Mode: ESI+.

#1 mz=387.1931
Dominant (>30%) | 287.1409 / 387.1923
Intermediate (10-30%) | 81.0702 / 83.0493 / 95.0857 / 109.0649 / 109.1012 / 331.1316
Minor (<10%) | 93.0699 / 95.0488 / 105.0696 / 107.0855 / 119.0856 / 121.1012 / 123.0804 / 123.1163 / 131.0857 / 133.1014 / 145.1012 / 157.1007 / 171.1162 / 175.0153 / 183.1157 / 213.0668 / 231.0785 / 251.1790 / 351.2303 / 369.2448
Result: Formula candidates: C19H32O6P+ (score 0.33, explains 91%). Precursor loses C4H8 to 331.1316. Low-mass fragments fit 145.1012 C11H13+, 133.1014 C10H13+, 131.0857 C10H11+, 123.0804 C8H11O+, 121.1012 C9H13+, 119.0856 C9H11+, 109.1012 C8H13+, 109.0649 C7H9O+, 107.0855 C8H11+, 105.0696 C8H9+, 95.0857 C7H11+, 95.0488 C6H7O+, 93.0699 C7H9+, 83.0493 C5H7O+, 81.0702 C6H9+. RT 10.1 min.

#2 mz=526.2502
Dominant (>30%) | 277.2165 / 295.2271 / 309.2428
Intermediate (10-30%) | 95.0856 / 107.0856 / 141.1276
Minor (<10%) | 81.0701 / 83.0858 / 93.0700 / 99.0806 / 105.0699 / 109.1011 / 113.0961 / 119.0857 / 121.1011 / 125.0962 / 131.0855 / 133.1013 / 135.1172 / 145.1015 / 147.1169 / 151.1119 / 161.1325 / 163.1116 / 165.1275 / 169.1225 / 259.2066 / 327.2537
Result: Formula candidates: C22H40NO13+ (score 0.58, explains 100%). Top candidate: [M+NH4]+ of C22H36O13. If C22H40NO13+: assigned ions: 327.2537 C19H35O4+, 309.2428 C19H33O3+, 295.2271 C18H31O3+, 277.2165 C18H29O2+, 259.2066 C18H27O+, 169.1225 C10H17O2+, 165.1275 C11H17O+, 163.1116 C11H15O+, 161.1325 C12H17+, 151.1119 C10H15O+, 147.1169 C11H15+, 145.1015 C11H13+, 141.1276 C9H17O+, 135.1172 C10H15+, 133.1013 C10H13+, 131.0855 C10H11+, 125.0962 C8H13O+, 121.1011 C9H13+, 119.0857 C9H11+, 113.0961 C7H13O+, 109.1011 C8H13+, 107.0856 C8H11+, 105.0699 C8H9+, 99.0806 C6H11O+, 95.0856 C7H11+, 93.0700 C7H9+, 83.0858 C6H11+, 81.0701 C6H9+. RT 10.2 min.

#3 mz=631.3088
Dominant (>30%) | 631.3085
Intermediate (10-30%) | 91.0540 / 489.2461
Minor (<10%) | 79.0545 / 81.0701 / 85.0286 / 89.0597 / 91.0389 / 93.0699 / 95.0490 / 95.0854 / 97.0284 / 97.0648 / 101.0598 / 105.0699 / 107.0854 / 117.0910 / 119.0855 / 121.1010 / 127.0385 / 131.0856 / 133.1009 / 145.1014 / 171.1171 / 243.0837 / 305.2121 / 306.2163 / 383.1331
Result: Best ion formula, uncertain: C32H48NaO11+. (p = 0.55). RT 10.0 min.
Assigned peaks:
79.0545 = C6H7+
81.0701 = C6H9+
85.0286 = C4H5O2+
89.0597 = C4H9O2+
91.0389 = C3H7O3+
91.0540 = C7H7+
93.0699 = C7H9+
95.0490 = C6H7O+
95.0854 = C7H11+
97.0284 = C5H5O2+
97.0648 = C6H9O+
101.0598 = C5H9O2+
105.0699 = C8H9+
107.0854 = C8H11+
117.0910 = C6H13O2+
119.0855 = C9H11+
121.1010 = C9H13+
127.0385 = C6H7O3+
131.0856 = C10H11+
133.1009 = C10H13+
145.1014 = C11H13+
171.1171 = C13H15+
243.0837 = C9H16NaO6+
305.2121 = C19H29O3+
383.1331 = C18H23O9+
489.2461 = C25H38NaO8+ (C7H10O3 lost)
631.3085 = C32H48NaO11+ (precursor)

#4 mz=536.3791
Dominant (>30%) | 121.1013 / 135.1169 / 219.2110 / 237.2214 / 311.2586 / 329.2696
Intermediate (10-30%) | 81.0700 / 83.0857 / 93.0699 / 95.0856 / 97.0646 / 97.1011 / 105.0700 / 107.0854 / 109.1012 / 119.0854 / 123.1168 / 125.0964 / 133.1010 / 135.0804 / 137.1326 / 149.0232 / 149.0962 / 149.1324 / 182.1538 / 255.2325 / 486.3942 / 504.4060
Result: Best ion formula, uncertain: C27H54NO9+. (p = 0.56). RT 10.3 min.
Assigned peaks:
81.0700 = C6H9+
83.0857 = C6H11+
93.0699 = C7H9+
95.0856 = C7H11+
97.0646 = C6H9O+
97.1011 = C7H13+
105.0700 = C8H9+
107.0854 = C8H11+
109.1012 = C8H13+
119.0854 = C9H11+
121.1013 = C9H13+
123.1168 = C9H15+
125.0964 = C8H13O+
133.1010 = C10H13+
135.0804 = C9H11O+
135.1169 = C10H15+
137.1326 = C10H17+
149.0232 = C8H5O3+
149.0962 = C10H13O+
149.1324 = C11H17+
182.1538 = C11H20NO+
219.2110 = C16H27+
237.2214 = C16H29O+
255.2325 = C16H31O2+
311.2586 = C19H35O3+
329.2696 = C19H37O4+

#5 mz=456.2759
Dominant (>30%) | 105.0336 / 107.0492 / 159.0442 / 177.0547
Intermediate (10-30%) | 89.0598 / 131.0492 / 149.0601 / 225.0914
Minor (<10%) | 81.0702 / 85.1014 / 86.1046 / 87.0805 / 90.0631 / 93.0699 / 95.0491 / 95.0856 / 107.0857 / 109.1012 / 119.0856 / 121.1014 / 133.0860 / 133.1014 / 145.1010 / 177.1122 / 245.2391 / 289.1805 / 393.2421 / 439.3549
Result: Low-mass fragments fit 133.0860 C6H13O3+, 107.0492 C7H7O+, 89.0598 C4H9O2+, 85.1014 C6H13+. Often a marker: 89.0598 (polyethylene glycol unit); isomers are possible. RT 10.7 min.

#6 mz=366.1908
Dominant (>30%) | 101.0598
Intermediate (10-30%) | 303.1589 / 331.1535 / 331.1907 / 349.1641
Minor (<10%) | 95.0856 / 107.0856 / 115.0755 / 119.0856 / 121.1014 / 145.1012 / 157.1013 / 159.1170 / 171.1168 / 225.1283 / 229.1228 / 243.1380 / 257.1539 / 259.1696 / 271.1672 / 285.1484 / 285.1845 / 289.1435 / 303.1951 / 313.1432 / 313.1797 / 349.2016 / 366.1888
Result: Best ion formula, uncertain: C19H28NO6+. This ion alone may not settle the call. (p = 0.81). RT 7.6 min.
Assigned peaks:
101.0598 = C5H9O2+
257.1539 = C17H21O2+ (C2H7NO4 lost)
285.1484 = C18H21O3+ (CH7NO3 lost)
303.1589 = C18H23O4+ (CH5NO2 lost)
313.1432 = C19H21O4+ (2 H2O + NH3 lost)
331.1535 = C19H23O5+ (H2O + NH3 lost)
349.1641 = C19H25O6+ (NH3 lost)
366.1888 = C19H28NO6+ (precursor)

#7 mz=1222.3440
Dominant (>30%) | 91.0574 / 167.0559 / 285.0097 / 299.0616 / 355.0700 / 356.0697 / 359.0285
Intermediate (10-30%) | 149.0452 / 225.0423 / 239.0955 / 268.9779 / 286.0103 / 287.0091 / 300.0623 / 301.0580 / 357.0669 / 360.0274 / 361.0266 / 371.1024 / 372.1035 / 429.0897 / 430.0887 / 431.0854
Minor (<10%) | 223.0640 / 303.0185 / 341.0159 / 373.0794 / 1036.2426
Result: Reads as siloxane background ion. (p = 0.95). RT 12.5 min.

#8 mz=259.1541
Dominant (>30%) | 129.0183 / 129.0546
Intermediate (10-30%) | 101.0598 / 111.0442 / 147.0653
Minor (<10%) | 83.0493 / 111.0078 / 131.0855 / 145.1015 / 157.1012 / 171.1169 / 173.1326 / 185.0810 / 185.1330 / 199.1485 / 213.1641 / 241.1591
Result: Likely formula C13H22O5 ([M+H]+, ion C13H23O5+). Likely class: Keto acids and derivatives. (p = 0.89). RT 10.7 min.
Candidates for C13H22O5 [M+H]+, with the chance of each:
bis(2-methylpropyl) 3-oxopentanedioate, CC(C)COC(=O)CC(=O)CC(=O)OCC(C)C, p=0.12
dibutyl 3-oxopentanedioate, CCCCOC(=O)CC(=O)CC(=O)OCCCC, p=0.08
dibutyl 2-acetylpropanedioate, CCCCOC(=O)C(C(C)=O)C(=O)OCCCC, p=0.06
bis(2-methylpropyl) 2-acetylpropanedioate, CC(=O)C(C(=O)OCC(C)C)C(=O)OCC(C)C, p=0.05
other, p=0.69
Assigned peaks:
83.0493 = C5H7O+ (C8H16O4 lost)
101.0598 = C5H9O2+ (C8H14O3 lost)
111.0078 = C5H3O3+ (C8H20O2 lost)
111.0442 = C6H7O2+ (C7H16O3 lost)
129.0183 = C5H5O4+ (C8H18O lost)
129.0546 = C6H9O3+ (C7H14O2 lost)
147.0653 = C6H11O4+ (C7H12O lost)
185.0810 = C9H13O4+ (C4H10O lost)

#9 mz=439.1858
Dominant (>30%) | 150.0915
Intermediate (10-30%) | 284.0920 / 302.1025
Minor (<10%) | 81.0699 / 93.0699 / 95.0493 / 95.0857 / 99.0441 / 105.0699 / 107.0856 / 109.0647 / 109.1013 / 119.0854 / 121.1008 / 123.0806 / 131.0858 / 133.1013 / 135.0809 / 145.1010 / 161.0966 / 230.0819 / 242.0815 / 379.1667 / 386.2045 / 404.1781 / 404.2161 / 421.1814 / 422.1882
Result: Best ion formula, uncertain: C24H27N2O6+. (p = 0.75). RT 7.8 min.
Assigned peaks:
81.0699 = C6H9+
93.0699 = C7H9+
95.0493 = C6H7O+
95.0857 = C7H11+
99.0441 = C5H7O2+
105.0699 = C8H9+
107.0856 = C8H11+
109.0647 = C7H9O+
109.1013 = C8H13+
119.0854 = C9H11+
121.1008 = C9H13+
123.0806 = C8H11O+
131.0858 = C10H11+
133.1013 = C10H13+
135.0809 = C9H11O+
145.1010 = C11H13+
150.0915 = C9H12NO+
161.0966 = C11H13O+
230.0819 = C13H12NO3+
242.0815 = C14H12NO3+ (C10H15NO3 lost)
284.0920 = C16H14NO4+ (C8H13NO2 lost)
302.1025 = C16H16NO5+ (C8H11NO lost)

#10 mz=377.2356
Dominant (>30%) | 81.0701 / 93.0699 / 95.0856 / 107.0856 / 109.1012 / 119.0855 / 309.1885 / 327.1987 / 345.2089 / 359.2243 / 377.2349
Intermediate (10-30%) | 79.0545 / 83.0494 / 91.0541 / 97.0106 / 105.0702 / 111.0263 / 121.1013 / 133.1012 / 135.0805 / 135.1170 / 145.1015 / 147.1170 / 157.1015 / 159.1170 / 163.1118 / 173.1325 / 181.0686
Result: Best ion formula, uncertain: C19H37O5S+. This spectrum alone may not be enough to confirm it. (p = 0.51). RT 9.0 min.
Assigned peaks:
79.0545 = C6H7+
81.0701 = C6H9+
83.0494 = C5H7O+
91.0541 = C7H7+
93.0699 = C7H9+
95.0856 = C7H11+
97.0106 = C5H5S+
105.0702 = C8H9+
107.0856 = C8H11+
109.1012 = C8H13+
111.0263 = C6H7S+
119.0855 = C9H11+
121.1013 = C9H13+
133.1012 = C10H13+
135.0805 = C9H11O+
135.1170 = C10H15+
145.1015 = C11H13+
147.1170 = C11H15+
157.1015 = C12H13+
159.1170 = C12H15+
163.1118 = C11H15O+
173.1325 = C13H17+
181.0686 = C10H13OS+ (C9H24O4 lost)
309.1885 = C18H29O2S+ (CH8O3 lost)
327.1987 = C18H31O3S+ (CH6O2 lost)
345.2089 = C18H33O4S+ (CH4O lost)
359.2243 = C19H35O4S+ (H2O lost)
377.2349 = C19H37O5S+ (precursor)

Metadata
Source given for the study: environmental samples
Instrument: Q Exactive
Preparation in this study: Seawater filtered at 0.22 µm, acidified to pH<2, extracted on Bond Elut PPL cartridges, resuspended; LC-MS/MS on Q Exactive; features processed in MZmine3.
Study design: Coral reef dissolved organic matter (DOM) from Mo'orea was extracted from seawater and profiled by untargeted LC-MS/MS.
Setting: coral reef, Mo'orea
Material: seawater DOM (PPL extract)
Method: Q Exactive LC-MS/MS, PPL extract
Project: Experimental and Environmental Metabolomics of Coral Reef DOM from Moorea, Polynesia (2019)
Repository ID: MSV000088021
